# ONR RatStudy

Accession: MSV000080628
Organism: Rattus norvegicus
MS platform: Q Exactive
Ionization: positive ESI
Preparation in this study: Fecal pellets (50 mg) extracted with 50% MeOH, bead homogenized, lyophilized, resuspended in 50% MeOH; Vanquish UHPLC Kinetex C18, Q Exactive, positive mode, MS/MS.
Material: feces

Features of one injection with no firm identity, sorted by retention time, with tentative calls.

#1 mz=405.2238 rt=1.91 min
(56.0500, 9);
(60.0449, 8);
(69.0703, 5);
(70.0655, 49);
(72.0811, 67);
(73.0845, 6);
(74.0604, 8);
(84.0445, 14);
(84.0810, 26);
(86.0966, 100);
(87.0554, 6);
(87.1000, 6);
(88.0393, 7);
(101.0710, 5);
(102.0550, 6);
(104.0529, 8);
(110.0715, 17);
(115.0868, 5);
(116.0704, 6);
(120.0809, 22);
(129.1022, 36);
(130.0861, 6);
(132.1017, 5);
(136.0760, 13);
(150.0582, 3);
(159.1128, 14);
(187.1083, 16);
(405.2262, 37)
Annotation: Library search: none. Formula candidates: C18H33N2O8+, score 0.73; C19H29N6O4+, score 0.15. The first would be C18H32N2O8 as [M+H]+. If C18H33N2O8+: fragment formulas: 187.1083 C8H15N2O3+, 159.1128 C7H15N2O2+, 136.0760 C8H10NO+, 132.1017 C6H14NO2+, 130.0861 C6H12NO2+, 129.1022 C6H13N2O+, 120.0809 C8H10N+, 116.0704 C5H10NO2+, 115.0868 C5H11N2O+, 102.0550 C4H8NO2+, 101.0710 C4H9N2O+, 88.0393 C3H6NO2+, 87.0554 C3H7N2O+, 86.0966 C5H12N+, 84.0810 C5H10N+, 84.0445 C4H6NO+, 74.0604 C3H8NO+, 72.0811 C4H10N+, 70.0655 C4H8N+, 69.0703 C5H9+, 60.0449 C2H6NO+, 56.0500 C3H6N+.

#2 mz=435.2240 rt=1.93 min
(70.0655, 100) (C4H8N+);
(71.0688, 5);
(72.0811, 35) (C4H10N+);
(74.0605, 8) (C3H8NO+);
(84.0446, 6) (C4H6NO+);
(84.0810, 16) (C5H10N+);
(86.0966, 84) (C5H12N+);
(87.0554, 6) (C3H7N2O+);
(102.0550, 6) (C4H8NO2+);
(104.0528, 6);
(110.0715, 10) (C5H8N3+);
(120.0809, 8) (C8H10N+);
(129.1023, 31) (C6H13N2O+);
(130.0867, 4) (C6H12NO2+);
(136.0757, 9) (C8H10NO+);
(139.0392, 10) (C7H7O3+);
(145.0970, 7) (C6H13N2O2+);
(150.0583, 7);
(159.1130, 16) (C7H15N2O2+);
(165.0184, 14) (C8H5O4+);
(173.0927, 9) (C7H13N2O3+);
(183.0289, 12) (C8H7O5+);
(187.1080, 7) (C8H15N2O3+);
(225.1722, 5) (C11H21N4O+);
(263.1418, 5) (C19H19O+);
(279.1336, 49) (C14H19N2O4+);
(280.1369, 8);
(301.0703, 15)
Annotation: Best ion formula, uncertain: C21H31N4O6+. Another ion of the same compound would help confirm this. Confidence 0.70.

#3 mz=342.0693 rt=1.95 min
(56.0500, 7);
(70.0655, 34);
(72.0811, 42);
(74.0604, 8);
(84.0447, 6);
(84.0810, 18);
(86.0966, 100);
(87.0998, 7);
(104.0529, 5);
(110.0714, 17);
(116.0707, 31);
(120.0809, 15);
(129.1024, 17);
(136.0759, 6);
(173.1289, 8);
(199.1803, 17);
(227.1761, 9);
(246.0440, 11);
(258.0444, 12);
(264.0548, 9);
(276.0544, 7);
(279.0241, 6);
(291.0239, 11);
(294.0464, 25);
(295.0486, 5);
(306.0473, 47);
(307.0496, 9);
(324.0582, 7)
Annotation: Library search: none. Formula: undetermined. Precursor loses 2 H2O to 306.0473. Fragments with one fitting formula: 120.0809 C8H10N+, 116.0707 C5H10NO2+, 86.0966 C5H12N+, 84.0810 C5H10N+, 84.0447 C4H6NO+, 74.0604 C3H8NO+, 72.0811 C4H10N+, 70.0655 C4H8N+, 56.0500 C3H6N+. Possible markers: 86.0966 (leucine or isoleucine immonium), 84.0810 (lysine or pipecolate immonium), 70.0655 (proline immonium).
